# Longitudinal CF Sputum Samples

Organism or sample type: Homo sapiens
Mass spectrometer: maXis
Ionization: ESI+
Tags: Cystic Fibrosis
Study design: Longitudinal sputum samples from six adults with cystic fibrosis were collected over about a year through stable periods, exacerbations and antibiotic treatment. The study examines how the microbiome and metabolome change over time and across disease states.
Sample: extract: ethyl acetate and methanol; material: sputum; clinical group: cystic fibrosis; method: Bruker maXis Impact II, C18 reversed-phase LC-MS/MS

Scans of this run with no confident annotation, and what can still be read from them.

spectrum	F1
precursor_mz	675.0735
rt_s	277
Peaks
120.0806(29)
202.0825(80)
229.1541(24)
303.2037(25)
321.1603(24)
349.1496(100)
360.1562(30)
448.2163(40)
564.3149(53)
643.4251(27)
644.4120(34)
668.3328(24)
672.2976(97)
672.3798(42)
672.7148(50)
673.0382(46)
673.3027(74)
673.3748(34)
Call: Low-mass fragments fit 120.0806 C8H10N+. Possible markers: 120.0806 (phenylalanine immonium).

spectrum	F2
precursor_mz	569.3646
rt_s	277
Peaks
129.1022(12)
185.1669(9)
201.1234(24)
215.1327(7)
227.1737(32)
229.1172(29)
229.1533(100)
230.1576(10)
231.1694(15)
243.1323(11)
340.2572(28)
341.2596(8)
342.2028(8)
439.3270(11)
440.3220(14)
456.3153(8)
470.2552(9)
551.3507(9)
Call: Ion formula probably C27H49N6O7+. A better scan would help confirm this. Confidence 0.80.

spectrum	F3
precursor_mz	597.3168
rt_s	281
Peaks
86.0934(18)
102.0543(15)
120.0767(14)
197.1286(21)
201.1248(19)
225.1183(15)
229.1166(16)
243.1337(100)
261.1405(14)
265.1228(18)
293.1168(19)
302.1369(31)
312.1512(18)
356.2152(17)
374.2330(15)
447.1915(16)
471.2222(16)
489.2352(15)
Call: Ion formula probably C33H45N2O8+. A better scan would help confirm this. Confidence 0.72.

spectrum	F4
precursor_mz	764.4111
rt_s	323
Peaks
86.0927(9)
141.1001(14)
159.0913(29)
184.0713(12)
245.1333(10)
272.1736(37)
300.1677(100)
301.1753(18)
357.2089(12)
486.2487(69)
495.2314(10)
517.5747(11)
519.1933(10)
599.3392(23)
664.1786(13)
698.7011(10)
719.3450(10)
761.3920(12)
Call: Ion C43H54N7O6+, likely [M+H]+ of C43H53N7O6; structure open. Confidence 0.79.
Structure candidates for C43H53N7O6 [M+H]+, most likely first: 0.16 CC(C)CC(NC(=O)C(CC(C)C)NC(=O)C(Cc1c[nH]c2ccccc12)NC(=O)C(Cc1ccccc1)NC(=O)C(N)Cc1c[nH]c2ccccc12)C(=O)O | 0.11 CCC(C)C(NC(=O)C(N)Cc1c[nH]c2ccccc12)C(=O)NC(Cc1c[nH]c2ccccc12)C(=O)NC(CC(C)C)C(=O)NC(Cc1ccccc1)C(=O)O (in silico) | 0.73 none of these

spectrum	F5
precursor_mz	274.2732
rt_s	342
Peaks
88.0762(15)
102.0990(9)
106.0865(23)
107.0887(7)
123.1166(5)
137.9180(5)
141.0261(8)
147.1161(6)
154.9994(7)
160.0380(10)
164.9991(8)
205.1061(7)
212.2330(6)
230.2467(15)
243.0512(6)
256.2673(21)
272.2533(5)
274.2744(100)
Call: Ion formula C16H36NO2+; adduct and structure open.

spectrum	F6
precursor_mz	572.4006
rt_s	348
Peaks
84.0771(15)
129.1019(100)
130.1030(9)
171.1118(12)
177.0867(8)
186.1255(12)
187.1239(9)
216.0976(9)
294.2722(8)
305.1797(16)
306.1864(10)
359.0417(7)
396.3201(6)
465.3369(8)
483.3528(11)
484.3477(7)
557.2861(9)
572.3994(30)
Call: Ion formula probably C28H54N5O7+. Confidence 0.78.

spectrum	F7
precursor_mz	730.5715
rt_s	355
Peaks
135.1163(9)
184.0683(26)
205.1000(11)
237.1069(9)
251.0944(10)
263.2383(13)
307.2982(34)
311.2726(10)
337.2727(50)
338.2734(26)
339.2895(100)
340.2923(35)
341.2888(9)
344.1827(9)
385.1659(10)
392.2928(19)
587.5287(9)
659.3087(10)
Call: Ion formula probably C41H81NO7P+. Confidence 0.88.

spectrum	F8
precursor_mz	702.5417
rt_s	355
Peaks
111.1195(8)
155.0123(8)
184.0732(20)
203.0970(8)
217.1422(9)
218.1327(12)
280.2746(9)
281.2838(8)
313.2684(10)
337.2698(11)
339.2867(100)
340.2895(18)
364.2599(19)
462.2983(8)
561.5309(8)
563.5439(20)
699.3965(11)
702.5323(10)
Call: Ion formula C39H77NO7P+; adduct and structure open.

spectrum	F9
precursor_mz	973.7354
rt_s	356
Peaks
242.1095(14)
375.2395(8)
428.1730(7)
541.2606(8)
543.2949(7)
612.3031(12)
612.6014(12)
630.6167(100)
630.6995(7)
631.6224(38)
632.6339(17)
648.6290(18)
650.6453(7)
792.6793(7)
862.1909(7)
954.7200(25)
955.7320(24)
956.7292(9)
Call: Likely the lipid Hex2Cer 42:2;O2 (C54H101NO13, [M+H]+). What was isolated is the M+1 isotope of that ion. Confidence 0.75.

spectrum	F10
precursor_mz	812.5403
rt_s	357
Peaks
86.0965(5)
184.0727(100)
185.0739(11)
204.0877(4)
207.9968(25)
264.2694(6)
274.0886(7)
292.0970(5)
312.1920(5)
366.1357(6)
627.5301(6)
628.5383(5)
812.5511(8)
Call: Ion C44H79NO10P+, likely [M+H]+ of C44H78NO10P; structure open. A better scan would help confirm this. Confidence 0.86.

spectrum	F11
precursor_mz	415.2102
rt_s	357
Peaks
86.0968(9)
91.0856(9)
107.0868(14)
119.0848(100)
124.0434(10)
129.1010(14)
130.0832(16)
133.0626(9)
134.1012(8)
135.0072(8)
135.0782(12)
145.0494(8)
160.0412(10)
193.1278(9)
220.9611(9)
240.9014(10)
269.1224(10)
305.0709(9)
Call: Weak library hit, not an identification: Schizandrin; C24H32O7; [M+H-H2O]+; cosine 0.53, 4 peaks. Low-mass fragments fit 145.0494 C6H9O4+, 119.0848 C9H11+, 86.0968 C5H12N+.

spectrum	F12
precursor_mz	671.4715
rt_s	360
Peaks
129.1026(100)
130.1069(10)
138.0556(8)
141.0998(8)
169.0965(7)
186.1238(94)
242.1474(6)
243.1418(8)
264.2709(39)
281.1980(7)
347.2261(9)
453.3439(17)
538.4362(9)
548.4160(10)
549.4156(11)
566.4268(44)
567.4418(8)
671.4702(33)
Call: Ion C33H63N6O8+, likely [M+H]+ of C33H62N6O8; structure open. Confidence 0.77.

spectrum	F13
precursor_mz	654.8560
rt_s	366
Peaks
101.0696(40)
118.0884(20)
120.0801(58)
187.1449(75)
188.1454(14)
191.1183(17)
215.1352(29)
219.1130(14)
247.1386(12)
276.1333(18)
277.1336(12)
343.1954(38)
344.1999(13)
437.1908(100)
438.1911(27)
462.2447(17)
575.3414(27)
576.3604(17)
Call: Low-mass fragments fit 120.0801 C8H10N+. Possible markers: 120.0801 (phenylalanine immonium).

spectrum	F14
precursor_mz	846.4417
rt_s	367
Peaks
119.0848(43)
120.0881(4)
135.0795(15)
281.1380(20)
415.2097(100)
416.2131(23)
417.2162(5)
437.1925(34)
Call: Ion formula probably C48H64NO12+. This ion alone may not settle the call. Confidence 0.61.

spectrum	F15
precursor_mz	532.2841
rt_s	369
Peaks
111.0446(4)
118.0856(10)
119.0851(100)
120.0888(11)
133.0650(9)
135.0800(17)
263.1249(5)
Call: Low-mass fragments fit 135.0800 C9H11O+, 119.0851 C9H11+, 118.0856 C5H12NO2+.
